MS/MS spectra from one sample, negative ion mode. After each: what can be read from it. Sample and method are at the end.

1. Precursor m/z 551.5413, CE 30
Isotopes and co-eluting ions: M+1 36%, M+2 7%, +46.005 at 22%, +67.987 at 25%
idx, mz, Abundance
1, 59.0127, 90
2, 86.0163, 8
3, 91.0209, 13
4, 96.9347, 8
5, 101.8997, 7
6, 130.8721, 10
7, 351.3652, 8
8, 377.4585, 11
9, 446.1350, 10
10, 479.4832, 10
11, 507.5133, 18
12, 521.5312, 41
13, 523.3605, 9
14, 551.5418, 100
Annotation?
Ion formula C36H71O3-; adduct and structure open. Elutes at 1000 s.

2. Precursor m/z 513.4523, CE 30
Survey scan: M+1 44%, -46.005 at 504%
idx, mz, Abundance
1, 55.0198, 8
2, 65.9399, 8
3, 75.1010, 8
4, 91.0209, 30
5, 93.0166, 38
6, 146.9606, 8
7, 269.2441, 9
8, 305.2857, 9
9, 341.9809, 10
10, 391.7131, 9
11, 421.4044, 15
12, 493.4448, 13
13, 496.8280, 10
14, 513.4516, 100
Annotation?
Ion formula probably C31H61O5-. This ion alone may not settle the call. Elutes at 996 s.

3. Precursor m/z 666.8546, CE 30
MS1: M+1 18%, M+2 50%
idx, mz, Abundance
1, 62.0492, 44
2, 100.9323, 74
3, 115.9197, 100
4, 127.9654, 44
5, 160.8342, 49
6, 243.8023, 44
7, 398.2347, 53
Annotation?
Likely inorganic or metal-containing ion. Elutes at 997 s.

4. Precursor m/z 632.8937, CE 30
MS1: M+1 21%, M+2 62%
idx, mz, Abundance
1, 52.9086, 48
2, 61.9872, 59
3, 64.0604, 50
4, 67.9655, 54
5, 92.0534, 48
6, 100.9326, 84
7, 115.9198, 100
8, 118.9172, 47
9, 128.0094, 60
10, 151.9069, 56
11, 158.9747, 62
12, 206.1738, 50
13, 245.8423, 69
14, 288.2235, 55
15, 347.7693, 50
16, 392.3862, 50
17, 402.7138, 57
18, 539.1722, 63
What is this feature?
Likely inorganic or metal-containing ion. Elutes at 994 s.

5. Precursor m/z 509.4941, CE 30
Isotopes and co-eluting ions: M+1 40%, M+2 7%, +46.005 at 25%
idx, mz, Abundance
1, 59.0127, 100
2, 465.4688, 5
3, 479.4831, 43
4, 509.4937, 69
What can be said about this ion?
Ion formula probably C33H65O3-. Elutes at 993 s.

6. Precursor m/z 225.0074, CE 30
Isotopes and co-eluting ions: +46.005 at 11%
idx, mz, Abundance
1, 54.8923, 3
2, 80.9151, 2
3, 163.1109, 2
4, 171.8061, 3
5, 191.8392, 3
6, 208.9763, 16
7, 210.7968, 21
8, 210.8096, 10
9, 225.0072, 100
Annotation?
Likely inorganic or metal-containing ion. Elutes at 1000 s.

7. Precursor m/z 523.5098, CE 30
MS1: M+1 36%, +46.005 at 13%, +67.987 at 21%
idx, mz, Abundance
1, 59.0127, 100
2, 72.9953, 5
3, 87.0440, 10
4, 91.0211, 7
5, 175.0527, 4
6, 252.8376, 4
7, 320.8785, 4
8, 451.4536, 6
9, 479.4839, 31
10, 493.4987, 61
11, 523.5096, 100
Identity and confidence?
Ion formula C34H67O3-; adduct and structure open. Elutes at 997 s.
Peak assignments: 87.0440 C4H7O2-; 479.4839 C32H63O2- (loss of C2H4O); 493.4987 C33H65O2- (loss of CH2O); 523.5096 C34H67O3- precursor

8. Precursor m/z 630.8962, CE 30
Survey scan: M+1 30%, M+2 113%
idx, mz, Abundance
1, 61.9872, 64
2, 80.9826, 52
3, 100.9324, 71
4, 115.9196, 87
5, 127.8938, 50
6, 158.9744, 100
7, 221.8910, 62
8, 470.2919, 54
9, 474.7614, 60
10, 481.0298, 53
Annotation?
Likely inorganic or metal-containing ion. Elutes at 995 s.

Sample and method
Mass spectrometer: Thermo Q Exactive HF-X Orbitrap
This injection: method: reversed phase C30, polarity switching; run type: pooled QC; chromatography: Reversed phase; Thermo Accucore C30 (150 x 2.1 mm, 2.6 µm); material: Blood (plasma); sec fraction: QC Pool
Title: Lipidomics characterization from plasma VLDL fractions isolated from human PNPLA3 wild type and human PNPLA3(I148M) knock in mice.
